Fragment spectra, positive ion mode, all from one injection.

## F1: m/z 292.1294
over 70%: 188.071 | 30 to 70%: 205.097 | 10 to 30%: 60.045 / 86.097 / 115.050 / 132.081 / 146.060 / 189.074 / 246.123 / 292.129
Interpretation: Likely NC(CO)C(=O)NC(Cc1c[nH]c2ccccc12)C(=O)O or a close isomer (C14H17N3O4, [M+H]+). Class: Carboxylic acids and derivatives. Retention 88 s.
Peak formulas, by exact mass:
  292.129 C14H18N3O4+ precursor
  246.123 C13H16N3O2+
  205.097 C11H13N2O2+
  188.071 C11H10NO2+
  146.060 C9H8NO+
  132.081 C9H10N+
  115.050 C4H7N2O2+
  86.097 C5H12N+
  60.045 C2H6NO+
Structure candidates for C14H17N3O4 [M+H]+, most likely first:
  NC(CO)C(=O)NC(Cc1c[nH]c2ccccc12)C(=O)O, p=73%
  other, p=27%

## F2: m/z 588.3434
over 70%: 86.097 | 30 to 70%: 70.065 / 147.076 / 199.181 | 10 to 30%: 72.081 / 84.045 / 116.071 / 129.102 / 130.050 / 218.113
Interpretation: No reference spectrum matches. No confident formula. By mass alone: 147.076 C5H11N2O3+, 130.050 C5H8NO3+, 116.071 C5H10NO2+, 86.097 C5H12N+, 84.045 C4H6NO+, 72.081 C4H10N+, 70.065 C4H8N+. Possible markers: 86.097 (leucine or isoleucine immonium), 84.045 (glutamate or glutamine fragment), 70.065 (proline immonium). Retention 89 s.

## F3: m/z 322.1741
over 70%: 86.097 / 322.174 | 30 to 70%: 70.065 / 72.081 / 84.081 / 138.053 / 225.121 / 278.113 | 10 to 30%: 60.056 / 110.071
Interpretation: Likely formula C14H25N3O4 ([M+Na]+, ion C14H25N3NaO4+). This scan alone may not settle the call. Retention 89 s.
Peak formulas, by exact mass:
  322.174 C14H25N3NaO4+ precursor
  225.121 C9H18N2NaO3+
  138.053 C5H9NNaO2+
  110.071 C5H8N3+
  86.097 C5H12N+
  84.081 C5H10N+
  72.081 C4H10N+
  70.065 C4H8N+

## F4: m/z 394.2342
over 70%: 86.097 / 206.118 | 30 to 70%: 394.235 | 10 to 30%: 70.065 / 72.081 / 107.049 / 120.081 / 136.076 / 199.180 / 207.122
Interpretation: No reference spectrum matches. Candidate ion formulas, none certain: C20H32N3O5+ 0.28. By mass alone: 120.081 C8H10N+, 86.097 C5H12N+, 72.081 C4H10N+, 70.065 C4H8N+. Possible markers: 86.097 (leucine or isoleucine immonium), 70.065 (proline immonium). Retention 94 s.

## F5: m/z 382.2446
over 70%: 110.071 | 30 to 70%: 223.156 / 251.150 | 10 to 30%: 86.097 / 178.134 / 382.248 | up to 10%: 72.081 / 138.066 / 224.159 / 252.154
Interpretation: Tentatively CCC(C)C(NC(=O)C(Cc1cnc[nH]1)NC(=O)C(N)CC(C)C)C(=O)O or a related isomer (C18H31N5O4, [M+H]+). Class: Polypeptides. Retention 94 s.
Peak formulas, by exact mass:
  382.248 C18H32N5O4+ precursor
  251.150 C12H19N4O2+
  223.156 C11H19N4O+
  178.134 C10H16N3+
  138.066 C6H8N3O+
  110.071 C5H8N3+
  86.097 C5H12N+
  72.081 C4H10N+

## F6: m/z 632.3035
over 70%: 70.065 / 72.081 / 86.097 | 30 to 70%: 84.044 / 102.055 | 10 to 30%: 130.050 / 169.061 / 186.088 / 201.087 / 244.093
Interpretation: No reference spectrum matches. No confident formula. By mass alone: 130.050 C5H8NO3+, 102.055 C4H8NO2+, 86.097 C5H12N+, 84.044 C4H6NO+, 72.081 C4H10N+, 70.065 C4H8N+. Possible markers: 86.097 (leucine or isoleucine immonium), 84.044 (glutamate or glutamine fragment), 70.065 (proline immonium). Retention 90 s.

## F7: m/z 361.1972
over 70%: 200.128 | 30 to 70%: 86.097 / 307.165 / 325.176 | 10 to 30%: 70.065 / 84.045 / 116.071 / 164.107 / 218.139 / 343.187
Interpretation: Likely formula C16H28N2O7 ([M+H]+, ion C16H29N2O7+). Class: Carboxylic acids and derivatives. Retention 91 s.
Peak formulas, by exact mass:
  343.187 C16H27N2O6+
  325.176 C16H25N2O5+
  307.165 C16H23N2O4+
  218.139 C10H20NO4+
  200.128 C10H18NO3+
  164.107 C10H14NO+
  116.071 C5H10NO2+
  86.097 C5H12N+
  84.045 C4H6NO+
  70.065 C4H8N+

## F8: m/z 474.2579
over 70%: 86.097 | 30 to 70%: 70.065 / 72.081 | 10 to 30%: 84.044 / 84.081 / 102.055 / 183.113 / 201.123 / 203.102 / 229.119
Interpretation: Best ion formula, uncertain: C20H36N5O8+. This scan alone may not settle the call. Retention 89 s.
Peak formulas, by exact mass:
  229.119 C10H17N2O4+
  203.102 C8H15N2O4+
  201.123 C9H17N2O3+
  183.113 C9H15N2O2+
  102.055 C4H8NO2+
  86.097 C5H12N+
  84.081 C5H10N+
  84.044 C4H6NO+
  72.081 C4H10N+
  70.065 C4H8N+

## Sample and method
Sample origin: Mus musculus
Acquired on: Q Exactive
Study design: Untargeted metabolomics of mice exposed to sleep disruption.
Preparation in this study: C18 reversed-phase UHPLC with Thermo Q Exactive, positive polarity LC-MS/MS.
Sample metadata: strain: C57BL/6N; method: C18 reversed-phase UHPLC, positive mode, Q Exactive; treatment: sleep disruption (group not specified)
Study: ONR MouseStudy
